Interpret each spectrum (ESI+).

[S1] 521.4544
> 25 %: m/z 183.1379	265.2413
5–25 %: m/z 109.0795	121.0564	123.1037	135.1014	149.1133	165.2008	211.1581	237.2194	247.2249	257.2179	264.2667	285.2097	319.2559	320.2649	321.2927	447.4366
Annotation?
Composition C33H61O4+; not identified further. A better scan would help confirm this. Retention 1600 s.

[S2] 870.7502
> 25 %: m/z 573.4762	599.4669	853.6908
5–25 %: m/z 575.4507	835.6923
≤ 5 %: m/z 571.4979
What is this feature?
Composition C55H100NO6+; not identified further. Class: Glycerolipids. A better scan would help confirm this. Retention 1601 s.
Peak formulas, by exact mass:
- 573.4762 C36H63NO4+•
- 599.4669 C38H63O5+

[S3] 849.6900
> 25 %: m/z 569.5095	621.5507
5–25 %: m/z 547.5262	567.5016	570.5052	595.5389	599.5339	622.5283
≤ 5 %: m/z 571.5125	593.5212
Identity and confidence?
Composition C53H94NaO6+; not identified further. A better scan would help confirm this. Retention 1602 s.

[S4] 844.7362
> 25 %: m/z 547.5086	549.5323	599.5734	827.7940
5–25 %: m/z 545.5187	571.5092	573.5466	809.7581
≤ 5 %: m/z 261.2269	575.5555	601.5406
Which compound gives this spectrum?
Ion formula probably C53H98NO6+. Retention 1607 s.

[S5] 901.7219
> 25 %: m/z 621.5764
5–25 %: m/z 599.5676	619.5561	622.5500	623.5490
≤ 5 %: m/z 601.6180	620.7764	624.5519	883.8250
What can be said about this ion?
Ion formula probably C57H98NaO6+. Retention 1607 s.
Peak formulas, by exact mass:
- 621.5764 C38H78NaO4+

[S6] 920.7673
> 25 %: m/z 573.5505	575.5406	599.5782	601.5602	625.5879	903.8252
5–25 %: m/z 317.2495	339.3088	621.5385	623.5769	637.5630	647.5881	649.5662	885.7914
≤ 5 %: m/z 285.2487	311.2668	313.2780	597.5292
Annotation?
Ion formula probably C59H102NO6+. Retention 1608 s.

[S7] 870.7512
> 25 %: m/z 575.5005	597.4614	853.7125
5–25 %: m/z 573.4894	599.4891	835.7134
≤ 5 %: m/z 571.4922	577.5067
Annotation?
Ion formula probably C55H100NO6+. Retention 1611 s.

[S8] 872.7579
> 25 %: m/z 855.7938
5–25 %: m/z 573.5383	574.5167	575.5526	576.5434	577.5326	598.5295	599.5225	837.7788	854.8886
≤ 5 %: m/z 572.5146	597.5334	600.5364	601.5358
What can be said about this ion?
Composition C55H100NO6+; not identified further. What was isolated is the M+2 isotope of that ion. Retention 1612 s.

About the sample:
Organism: Homo sapiens
Acquired on: LTQ Velos ETD
Material: blood plasma
Clinical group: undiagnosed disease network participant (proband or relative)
Method: LC-MS/MS lipidomics positive mode
Data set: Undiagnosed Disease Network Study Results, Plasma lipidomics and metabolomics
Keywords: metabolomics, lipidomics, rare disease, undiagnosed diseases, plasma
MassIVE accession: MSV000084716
